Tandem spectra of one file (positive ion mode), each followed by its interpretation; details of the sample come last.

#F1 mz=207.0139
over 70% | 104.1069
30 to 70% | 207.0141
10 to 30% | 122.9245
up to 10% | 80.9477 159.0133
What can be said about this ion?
Ion formula C5H9KN2NaO3+; adduct and structure open. This ion alone may not settle the call. Much of the strong signal is not assigned to this ion. RT 53 s.

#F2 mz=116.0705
over 70% | 70.0651 [C4H8N+]
10 to 30% | 57.0700 [C4H9+] 116.0704 [precursor]
Annotation?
C5H10NO2+; most likely C5H9NO2 as [M+H]+. No structure assigned. Likely class: Carboxylic acids and derivatives. RT 267 s.
Ranked candidates for C5H9NO2 [M+H]+: Proline, O=C(O)C1CCCN1 (0.45); none of these (0.55)

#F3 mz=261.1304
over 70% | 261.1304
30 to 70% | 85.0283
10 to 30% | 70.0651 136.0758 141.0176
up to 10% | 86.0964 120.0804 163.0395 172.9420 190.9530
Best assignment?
Small ions: 136.0758 C8H10NO+, 70.0651 C4H8N+. RT 185 s.

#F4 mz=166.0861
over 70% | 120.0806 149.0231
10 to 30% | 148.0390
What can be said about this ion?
[M+H]+ of C9H11NO2, probably Phenylalanine, NC(Cc1ccccc1)C(=O)O. Much of the strong signal is not assigned to this ion. RT 157 s.

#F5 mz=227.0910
over 70% | 154.0622 [C8H10O3+•]
30 to 70% | 169.0856 [C9H13O3+] 178.0621 [C10H10O3+•]
10 to 30% | 166.0621 [C9H10O3+•] 181.0846 209.0783
up to 10% | 70.0651 137.0594 167.0698 181.0970
Best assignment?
Tentatively 2-hydroxy-1-(3,4,5-trimethoxyphenyl)ethanone, COc1cc(C(=O)CO)cc(OC)c1OC (C11H14O5, [M+H]+). RT 271 s.
Ranked candidates for C11H14O5 [M+H]+: 2-hydroxy-1-(3,4,5-trimethoxyphenyl)ethanone, COc1cc(C(=O)CO)cc(OC)c1OC (0.54); COc1cc(C(=O)CO)c(C)c(O)c1OC (0.03); none of these (0.43)

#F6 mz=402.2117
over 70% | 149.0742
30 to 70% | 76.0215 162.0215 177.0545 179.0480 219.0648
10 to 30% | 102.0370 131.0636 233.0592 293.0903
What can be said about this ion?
Not annotated. RT 262 s.

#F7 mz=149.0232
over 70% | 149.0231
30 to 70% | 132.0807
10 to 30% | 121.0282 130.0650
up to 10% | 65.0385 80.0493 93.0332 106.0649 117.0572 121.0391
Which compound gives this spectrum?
Tentative composition C8H5O3+. This ion alone may not settle the call. RT 157 s.

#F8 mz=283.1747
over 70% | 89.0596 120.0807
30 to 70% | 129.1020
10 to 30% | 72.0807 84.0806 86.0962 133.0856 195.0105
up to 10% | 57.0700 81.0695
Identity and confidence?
Small ions: 133.0856 C6H13O3+, 129.1020 C6H13N2O+, 120.0807 C8H10N+, 89.0596 C4H9O2+, 86.0962 C5H12N+, 84.0806 C5H10N+, 81.0695 C6H9+, 72.0807 C4H10N+. RT 208 s.

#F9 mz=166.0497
over 70% | 120.0806 149.0231 [C8H5O3+]
10 to 30% | 148.0390 [C8H6NO2+]
What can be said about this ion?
Tentative composition C8H8NO3+. RT 156 s.

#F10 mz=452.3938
over 70% | 89.0596
30 to 70% | 133.0858
10 to 30% | 239.1484 [C10H23O6+]
up to 10% | 57.0701 [C4H9+] 71.0855 [C5H11+] 85.1012 [C6H13+] 151.0962 [C6H15O4+] 177.1118 195.1226
Best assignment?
Likely CCCCCCCCCCCCCCOCCOCCOCCOCCOCCO or a close isomer (C24H50O6, [M+NH4]+). RT 722 s.
Ranked candidates for C24H50O6 [M+NH4]+: CCCCCCCCCCCCCCOCCOCCOCCOCCOCCO (0.74); none of these (0.26)

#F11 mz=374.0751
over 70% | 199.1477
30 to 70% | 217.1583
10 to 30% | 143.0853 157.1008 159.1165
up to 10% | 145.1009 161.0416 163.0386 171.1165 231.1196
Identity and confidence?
Small ions: 171.1165 C13H15+, 159.1165 C12H15+, 157.1008 C12H13+, 145.1009 C11H13+, 143.0853 C11H11+. RT 193 s.

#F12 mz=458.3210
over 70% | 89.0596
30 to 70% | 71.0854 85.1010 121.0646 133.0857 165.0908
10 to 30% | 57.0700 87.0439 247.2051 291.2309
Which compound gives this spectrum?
Small ions: 165.0908 C10H13O2+, 133.0857 C6H13O3+, 121.0646 C8H9O+, 89.0596 C4H9O2+, 87.0439 C4H7O2+, 85.1010 C6H13+, 71.0854 C5H11+, 57.0700 C4H9+. Formula candidates: C23H44N3O6+ (score 0.12, explains 98%). RT 657 s.

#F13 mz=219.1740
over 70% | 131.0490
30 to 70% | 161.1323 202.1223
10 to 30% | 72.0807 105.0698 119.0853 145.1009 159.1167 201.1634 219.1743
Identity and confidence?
Ion formula C15H23O+; adduct and structure open. Much of the strong signal is not assigned to this ion. RT 275 s.

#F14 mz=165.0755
over 70% | 69.0335 [C4H5O+] 147.0438
30 to 70% | 83.0490 [C5H7O+] 85.0283 [C4H5O2+] 124.0391
10 to 30% | 103.0388 [C4H7O3+] 111.0439 [C6H7O2+] 129.0547 [C6H9O3+]
up to 10% | 150.0674 159.0031
Annotation?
Tentative composition C6H13O5+. This spectrum alone may not be enough to confirm it. RT 326 s.

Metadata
Sample origin: Nicotiana benthamiana
MS platform: Q Exactive
Study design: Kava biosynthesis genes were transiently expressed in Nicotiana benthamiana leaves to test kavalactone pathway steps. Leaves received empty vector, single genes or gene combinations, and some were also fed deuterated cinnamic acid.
Sample: genotype: transient expression of PmSPS1 and KOMT1
Data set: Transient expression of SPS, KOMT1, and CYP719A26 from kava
Keywords: PmCYP719A26, kava
